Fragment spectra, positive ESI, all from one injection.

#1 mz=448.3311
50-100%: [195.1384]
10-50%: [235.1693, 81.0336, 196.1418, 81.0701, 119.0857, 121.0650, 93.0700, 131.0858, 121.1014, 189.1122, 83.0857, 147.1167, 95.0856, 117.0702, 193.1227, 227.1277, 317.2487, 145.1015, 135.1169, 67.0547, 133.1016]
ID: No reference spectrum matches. No confident formula. Fragments with one fitting formula: 147.1167 C11H15+, 145.1015 C11H13+, 135.1169 C10H15+, 133.1016 C10H13+, 131.0858 C10H11+, 121.1014 C9H13+, 121.0650 C8H9O+, 119.0857 C9H11+, 117.0702 C9H9+, 95.0856 C7H11+, 93.0700 C7H9+, 83.0857 C6H11+, 81.0701 C6H9+, 81.0336 C5H5O+, 67.0547 C5H7+. Retention time: 4.0 min.

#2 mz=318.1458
50-100%: [272.1394 [C15H18N3O2+ (CH2O2 lost)]]
10-50%: [300.1345 [C16H18N3O3+ (H2O lost)], 273.1435, 151.0868 [C8H11N2O+], 318.1454 [C16H20N3O4+ (precursor)], 86.0965 [C5H12N+], 258.1238 [C14H16N3O2+ (C2H4O2 lost)]]
0-10%: [137.0605 [C8H9O2+], 259.1270, 72.0810 [C4H10N+], 114.0917 [C6H12NO+], 87.0999, 273.1577, 126.1281 [C8H16N+], 255.1131 [C15H15N2O2+ (CH5NO2 lost)], 301.1196 [C16H17N2O4+ (NH3 lost)], 158.1369, 189.1031 [C11H13N2O+], 254.1291 [C15H16N3O+ (CH2O2 + H2O lost)], 74.0967 [C4H12N+], 244.1447 [C14H18N3O+ (C2H2O3 lost)], 95.0856]
ID: C16H20N3O4+; most likely C16H19N3O4 as [M+H]+. No structure assigned. Retention time: 2.5 min.

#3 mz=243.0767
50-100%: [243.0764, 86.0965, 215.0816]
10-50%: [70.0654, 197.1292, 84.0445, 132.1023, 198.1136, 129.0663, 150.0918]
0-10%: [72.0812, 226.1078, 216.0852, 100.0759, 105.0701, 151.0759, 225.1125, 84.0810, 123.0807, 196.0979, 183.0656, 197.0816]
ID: C13H11N2O3+; most likely C13H10N2O3 as [M+H]+. No structure assigned. Retention time: 2.2 min.

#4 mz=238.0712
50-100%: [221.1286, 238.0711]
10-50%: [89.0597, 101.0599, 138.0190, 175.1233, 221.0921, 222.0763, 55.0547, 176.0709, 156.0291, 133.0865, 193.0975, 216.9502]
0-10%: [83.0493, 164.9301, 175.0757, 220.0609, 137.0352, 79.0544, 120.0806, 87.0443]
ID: Composition C11H12NO5+; not identified further. This ion alone may not settle the call. Retention time: 2.3 min.

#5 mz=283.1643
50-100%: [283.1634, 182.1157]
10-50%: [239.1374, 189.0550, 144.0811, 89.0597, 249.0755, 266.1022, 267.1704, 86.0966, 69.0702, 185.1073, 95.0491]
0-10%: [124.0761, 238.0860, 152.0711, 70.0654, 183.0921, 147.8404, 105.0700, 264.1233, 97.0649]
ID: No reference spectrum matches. No confident formula. Fragments with one fitting formula: 152.0711 C8H10NO2+, 124.0761 C7H10NO+, 105.0700 C8H9+, 97.0649 C6H9O+, 95.0491 C6H7O+, 89.0597 C4H9O2+, 86.0966 C5H12N+, 70.0654 C4H8N+, 69.0702 C5H9+. Often a marker: 89.0597 (polyethylene glycol unit), 86.0966 (leucine or isoleucine immonium); isomers are possible. Retention time: 2.6 min.

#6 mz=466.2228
50-100%: [133.0651 [C9H9O+]]
10-50%: [171.0806 [C12H11O+], 145.0651 [C10H9O+], 174.0553 [C10H8NO2+], 107.0493 [C7H7O+]]
0-10%: [431.1854 [C27H27O5+ (H2O + NH3 lost)], 319.1333 [C21H19O3+], 265.1223 [C18H17O2+], 134.0686, 337.1437 [C21H21O4+], 91.8894, 105.0699 [C8H9+], 144.0447 [C9H6NO+], 95.0492 [C6H7O+], 85.0648 [C5H9O+], 223.1483 [C17H19+], 211.1483 [C16H19+], 407.4059, 81.0701 [C6H9+], 275.1068 [C19H15O2+], 293.1190, 121.0650 [C8H9O+]]
ID: C27H32NO6+; most likely C27H31NO6 as [M+H]+. No structure assigned. Retention time: 3.7 min.

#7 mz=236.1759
50-100%: [236.1758 [C13H22N3O+ (precursor)], 111.0919 [C6H11N2+]]
0-10%: [218.0813, 86.0966 [C5H12N+], 90.9767, 213.9231, 190.0865, 136.1124 [C9H14N+], 149.1076 [C9H13N2+ (C4H9NO lost)], 126.1281 [C8H16N+], 55.0548 [C4H7+], 91.8890, 192.1022, 112.0951, 190.0495, 192.0651, 177.0550, 159.1172 [C12H15+ (CH7N3O lost)], 120.0811 [C8H10N+], 156.0091, 101.0599, 161.0962 [C11H13O+ (C2H9N3 lost)]]
ID: Tentative composition C13H22N3O+. Retention time: 2.2 min.

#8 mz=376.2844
50-100%: [90.9767, 168.0658 [C8H10NO3+], 95.0857 [C7H11+], 124.0760 [C7H10NO+], 81.0701 [C6H9+], 376.2834 [C23H38NO3+ (precursor)], 69.0703 [C5H9+]]
10-50%: [109.1015 [C8H13+], 93.0699 [C7H9+], 67.0546 [C5H7+], 266.2365, 131.1444, 99.0440 [C5H7O2+], 169.8609, 145.0292 [C9H5O2+], 141.0915 [C8H13O2+], 97.0649 [C6H9O+], 268.9032, 158.9641, 102.0035, 330.2798 [C22H36NO+ (CH2O2 lost)], 69.0168]
ID: Tentative composition C23H38NO3+. Retention time: 6.0 min.

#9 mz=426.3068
50-100%: [101.0598 [C5H9O2+]]
10-50%: [59.0496 [C3H7O+]]
0-10%: [355.2635, 102.0632, 109.1013 [C8H13+], 117.0911, 91.8884, 89.0600, 107.0854, 85.0650, 173.1333, 373.2739, 98.0599, 229.7512, 133.1016, 324.8034, 121.0967, 90.9766, 281.2242, 89.9275]
ID: C20H44NO8+; most likely C20H40O8 as [M+NH4]+. No structure assigned. Likely class: Carboxylic acids and derivatives. Retention time: 4.1 min.
Ranked candidates for C20H40O8 [M+NH4]+: CC(=O)OCC(C)OCC(C)OCC(C)OCC(C)OCC(C)OCC(C)O (in silico) (0.11) | CC(=O)OC(C)COC(C)COC(C)COC(C)COC(C)COC(C)CO (in silico) (0.03) | not listed (0.86)

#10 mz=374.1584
50-100%: [374.1575 [C18H25NNaO6+ (precursor)]]
10-50%: [86.0965 [C5H12N+], 233.1651, 70.0654 [C4H8N+]]
0-10%: [197.1293, 84.0807 [C5H10N+], 72.0810 [C4H10N+], 300.1210 [C15H19NNaO4+ (C3H6O2 lost)], 132.1025 [C6H14NO2+], 185.1652, 196.1454, 129.1024, 269.7875, 83.0493 [C5H7O+], 143.1179, 116.0710 [C5H10NO2+], 172.1679, 162.1253 [C9H17NNa+], 91.8880, 77.0709, 230.2891, 215.1580]
ID: Tentative composition C18H25NNaO6+. This ion alone may not settle the call. Retention time: 2.4 min.

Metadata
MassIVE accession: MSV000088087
